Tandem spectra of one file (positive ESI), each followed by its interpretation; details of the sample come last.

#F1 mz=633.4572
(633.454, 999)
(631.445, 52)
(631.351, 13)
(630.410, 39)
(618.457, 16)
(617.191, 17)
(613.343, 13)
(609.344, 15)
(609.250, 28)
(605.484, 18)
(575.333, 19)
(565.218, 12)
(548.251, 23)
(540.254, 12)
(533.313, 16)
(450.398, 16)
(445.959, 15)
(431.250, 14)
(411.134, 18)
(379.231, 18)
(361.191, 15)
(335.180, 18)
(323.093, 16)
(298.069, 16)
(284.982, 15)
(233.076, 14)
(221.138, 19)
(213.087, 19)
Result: Tentative composition C32H66NaO10+. Another ion of the same compound would help confirm this. Retention time: 306 s.

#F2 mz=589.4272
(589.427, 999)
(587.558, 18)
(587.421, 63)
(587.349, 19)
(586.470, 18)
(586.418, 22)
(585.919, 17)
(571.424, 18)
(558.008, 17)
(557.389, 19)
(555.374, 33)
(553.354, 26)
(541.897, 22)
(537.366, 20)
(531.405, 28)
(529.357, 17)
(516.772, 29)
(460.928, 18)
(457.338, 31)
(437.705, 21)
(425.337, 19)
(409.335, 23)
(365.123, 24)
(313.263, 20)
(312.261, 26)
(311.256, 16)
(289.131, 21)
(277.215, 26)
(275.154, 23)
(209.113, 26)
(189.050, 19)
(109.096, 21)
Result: Tentative composition C30H62NaO9+. Another ion of the same compound would help confirm this. Retention time: 306 s.

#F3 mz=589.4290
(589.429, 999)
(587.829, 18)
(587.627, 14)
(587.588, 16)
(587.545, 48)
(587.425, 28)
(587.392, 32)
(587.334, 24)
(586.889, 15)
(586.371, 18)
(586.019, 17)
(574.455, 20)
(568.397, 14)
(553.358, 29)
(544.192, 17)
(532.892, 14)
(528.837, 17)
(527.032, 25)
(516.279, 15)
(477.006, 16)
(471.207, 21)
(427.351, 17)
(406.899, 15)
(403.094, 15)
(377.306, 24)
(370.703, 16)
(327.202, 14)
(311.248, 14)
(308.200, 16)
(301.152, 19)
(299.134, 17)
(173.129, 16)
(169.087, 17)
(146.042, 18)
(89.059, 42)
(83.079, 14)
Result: Tentative composition C30H62NaO9+. Another ion of the same compound would help confirm this. Retention time: 306 s.

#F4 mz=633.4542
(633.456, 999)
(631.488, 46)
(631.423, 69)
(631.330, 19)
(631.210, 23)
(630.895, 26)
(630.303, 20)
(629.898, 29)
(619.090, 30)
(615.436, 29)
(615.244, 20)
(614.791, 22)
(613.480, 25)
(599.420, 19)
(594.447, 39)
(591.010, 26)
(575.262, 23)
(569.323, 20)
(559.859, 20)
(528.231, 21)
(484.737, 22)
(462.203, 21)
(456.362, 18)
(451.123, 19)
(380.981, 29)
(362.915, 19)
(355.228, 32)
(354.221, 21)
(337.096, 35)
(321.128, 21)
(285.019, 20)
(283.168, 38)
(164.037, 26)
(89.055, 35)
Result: Tentative composition C32H66NaO10+. Another ion of the same compound would help confirm this. Retention time: 307 s.

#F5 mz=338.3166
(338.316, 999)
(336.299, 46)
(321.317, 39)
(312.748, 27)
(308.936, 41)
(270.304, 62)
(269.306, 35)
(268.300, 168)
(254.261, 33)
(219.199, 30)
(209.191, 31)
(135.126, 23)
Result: Formula candidates: C20H40N3O+ 0.60. Top candidate: [M+H]+ of C20H39N3O. If C20H40N3O+: assigned ions: 268.300 C18H38N+, 209.191 C14H25O+. Retention time: 308 s.

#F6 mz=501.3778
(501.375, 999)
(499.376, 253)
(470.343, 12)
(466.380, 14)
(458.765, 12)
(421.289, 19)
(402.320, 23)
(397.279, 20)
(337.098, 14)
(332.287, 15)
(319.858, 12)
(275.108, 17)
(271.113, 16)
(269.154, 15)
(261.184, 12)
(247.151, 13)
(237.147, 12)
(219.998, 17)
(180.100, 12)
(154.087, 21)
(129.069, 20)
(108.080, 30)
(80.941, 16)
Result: Tentative composition C26H54NaO7+. Another ion of the same compound would help confirm this. Retention time: 308 s.

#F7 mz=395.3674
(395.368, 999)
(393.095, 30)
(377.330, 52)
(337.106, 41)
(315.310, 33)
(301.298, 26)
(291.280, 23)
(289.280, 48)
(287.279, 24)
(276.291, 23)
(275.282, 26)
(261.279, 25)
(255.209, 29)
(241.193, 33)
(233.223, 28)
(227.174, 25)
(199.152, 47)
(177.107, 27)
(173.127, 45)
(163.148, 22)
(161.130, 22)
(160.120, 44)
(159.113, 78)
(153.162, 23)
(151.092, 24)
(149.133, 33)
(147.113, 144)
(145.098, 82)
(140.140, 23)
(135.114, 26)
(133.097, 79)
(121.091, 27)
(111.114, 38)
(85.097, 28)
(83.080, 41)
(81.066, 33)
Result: Tentative composition C29H47+. Retention time: 309 s.

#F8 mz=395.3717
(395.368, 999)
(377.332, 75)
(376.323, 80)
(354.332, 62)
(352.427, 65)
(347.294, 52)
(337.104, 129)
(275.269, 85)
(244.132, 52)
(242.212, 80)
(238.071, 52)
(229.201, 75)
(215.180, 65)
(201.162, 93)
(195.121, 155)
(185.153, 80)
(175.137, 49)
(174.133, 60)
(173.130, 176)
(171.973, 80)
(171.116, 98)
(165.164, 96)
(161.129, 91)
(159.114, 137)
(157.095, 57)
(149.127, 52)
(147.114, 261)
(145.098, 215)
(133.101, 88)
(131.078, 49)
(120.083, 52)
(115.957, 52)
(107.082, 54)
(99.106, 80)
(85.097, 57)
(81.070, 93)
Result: Fragments with one fitting formula: 165.164 C12H21+, 81.070 C6H9+. Retention time: 310 s.

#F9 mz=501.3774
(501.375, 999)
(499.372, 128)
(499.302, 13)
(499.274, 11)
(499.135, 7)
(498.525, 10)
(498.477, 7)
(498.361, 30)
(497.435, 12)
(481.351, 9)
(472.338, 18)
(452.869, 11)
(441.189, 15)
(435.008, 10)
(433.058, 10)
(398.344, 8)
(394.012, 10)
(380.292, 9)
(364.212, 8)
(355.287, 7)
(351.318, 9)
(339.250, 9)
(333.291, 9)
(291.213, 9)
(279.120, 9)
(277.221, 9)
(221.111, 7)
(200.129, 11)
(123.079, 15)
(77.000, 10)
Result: Tentative composition C26H54NaO7+. Another ion of the same compound would help confirm this. Retention time: 312 s.

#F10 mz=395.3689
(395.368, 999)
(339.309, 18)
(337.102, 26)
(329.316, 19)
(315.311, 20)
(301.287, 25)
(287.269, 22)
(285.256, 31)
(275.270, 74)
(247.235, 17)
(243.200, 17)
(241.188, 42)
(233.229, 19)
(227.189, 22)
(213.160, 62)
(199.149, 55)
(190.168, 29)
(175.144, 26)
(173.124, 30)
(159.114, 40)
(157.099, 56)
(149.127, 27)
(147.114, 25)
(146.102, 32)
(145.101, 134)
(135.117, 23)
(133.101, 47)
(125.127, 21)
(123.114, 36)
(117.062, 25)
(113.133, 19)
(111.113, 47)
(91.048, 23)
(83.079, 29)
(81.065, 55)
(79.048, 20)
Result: Tentative composition C29H47+. This scan alone may not settle the call. Retention time: 312 s.

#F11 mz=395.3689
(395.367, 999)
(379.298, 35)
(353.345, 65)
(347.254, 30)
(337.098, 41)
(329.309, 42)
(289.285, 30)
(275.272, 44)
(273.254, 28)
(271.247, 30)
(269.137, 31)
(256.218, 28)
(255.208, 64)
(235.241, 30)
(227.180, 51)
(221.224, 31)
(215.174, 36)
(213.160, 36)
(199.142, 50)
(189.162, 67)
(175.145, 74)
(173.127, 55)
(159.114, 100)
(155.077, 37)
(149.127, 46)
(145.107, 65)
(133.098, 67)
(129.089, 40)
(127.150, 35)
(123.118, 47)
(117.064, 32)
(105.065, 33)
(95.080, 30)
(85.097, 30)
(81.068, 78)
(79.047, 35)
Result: Tentative composition C29H47+. This scan alone may not settle the call. Retention time: 313 s.

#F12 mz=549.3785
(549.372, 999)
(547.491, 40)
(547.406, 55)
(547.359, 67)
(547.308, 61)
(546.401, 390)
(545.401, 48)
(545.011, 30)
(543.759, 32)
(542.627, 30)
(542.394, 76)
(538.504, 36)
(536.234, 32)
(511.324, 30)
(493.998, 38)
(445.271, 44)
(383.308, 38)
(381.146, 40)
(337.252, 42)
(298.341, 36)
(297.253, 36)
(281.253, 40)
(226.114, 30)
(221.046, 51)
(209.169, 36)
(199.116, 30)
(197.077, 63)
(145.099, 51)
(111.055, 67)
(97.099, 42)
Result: Tentative composition C32H53O7+. This scan alone may not settle the call. Retention time: 314 s.

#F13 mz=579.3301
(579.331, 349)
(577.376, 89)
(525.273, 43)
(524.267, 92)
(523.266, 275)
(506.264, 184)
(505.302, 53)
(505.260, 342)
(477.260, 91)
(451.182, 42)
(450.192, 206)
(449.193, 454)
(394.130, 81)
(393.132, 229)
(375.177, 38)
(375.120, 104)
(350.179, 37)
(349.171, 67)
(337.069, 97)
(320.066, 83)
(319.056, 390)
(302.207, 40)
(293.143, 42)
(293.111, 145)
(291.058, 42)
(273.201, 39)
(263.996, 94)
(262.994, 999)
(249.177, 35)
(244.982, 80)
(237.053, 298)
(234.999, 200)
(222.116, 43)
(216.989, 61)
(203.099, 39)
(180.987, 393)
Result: Tentative composition C28H52O10P+. Retention time: 319 s.
Fragment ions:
  216.989 C7H6O6P+
  244.982 C8H6O7P+
  293.111 C12H22O6P+
  337.069 C12H18O9P+
  393.132 C16H26O9P+
  449.193 C20H34O9P+
  477.260 C23H42O8P+
  523.266 C24H44O10P+ (C4H8 lost)
  579.331 precursor

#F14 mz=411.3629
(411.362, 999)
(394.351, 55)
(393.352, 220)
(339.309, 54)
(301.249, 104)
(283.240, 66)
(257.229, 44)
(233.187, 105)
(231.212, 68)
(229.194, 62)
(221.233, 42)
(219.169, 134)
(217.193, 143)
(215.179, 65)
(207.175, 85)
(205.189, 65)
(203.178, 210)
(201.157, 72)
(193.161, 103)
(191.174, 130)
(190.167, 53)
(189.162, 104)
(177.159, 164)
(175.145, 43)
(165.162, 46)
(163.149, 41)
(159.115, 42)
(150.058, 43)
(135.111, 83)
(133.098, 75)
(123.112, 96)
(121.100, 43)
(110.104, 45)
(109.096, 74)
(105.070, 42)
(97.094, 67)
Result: Likely formula C29H46O ([M+H]+, ion C29H47O+). Retention time: 319 s.

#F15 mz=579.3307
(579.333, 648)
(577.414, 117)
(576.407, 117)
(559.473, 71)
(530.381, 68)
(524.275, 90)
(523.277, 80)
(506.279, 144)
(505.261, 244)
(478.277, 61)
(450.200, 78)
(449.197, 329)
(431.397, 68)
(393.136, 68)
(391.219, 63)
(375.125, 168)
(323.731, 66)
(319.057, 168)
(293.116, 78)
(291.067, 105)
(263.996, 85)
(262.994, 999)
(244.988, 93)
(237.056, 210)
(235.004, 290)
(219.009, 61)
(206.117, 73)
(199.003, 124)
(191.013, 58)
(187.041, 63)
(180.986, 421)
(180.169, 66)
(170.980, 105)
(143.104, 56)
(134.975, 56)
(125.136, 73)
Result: Tentative composition C28H52O10P+. Another ion of the same compound would help confirm this. Retention time: 320 s.

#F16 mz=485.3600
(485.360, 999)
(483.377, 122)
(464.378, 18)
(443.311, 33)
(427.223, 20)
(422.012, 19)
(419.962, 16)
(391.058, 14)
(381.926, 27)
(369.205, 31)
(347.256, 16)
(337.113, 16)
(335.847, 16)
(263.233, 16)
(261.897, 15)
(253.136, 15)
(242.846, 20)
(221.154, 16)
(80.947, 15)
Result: Tentative composition C29H50NaO4+. Another ion of the same compound would help confirm this. Retention time: 323 s.

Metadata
Species: Homo sapiens
Acquired on: maXis
Study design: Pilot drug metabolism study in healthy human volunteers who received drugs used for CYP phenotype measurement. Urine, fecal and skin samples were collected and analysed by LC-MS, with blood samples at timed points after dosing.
Material: feces
Clinical group: healthy
Study: DrugMetabolism
Tags: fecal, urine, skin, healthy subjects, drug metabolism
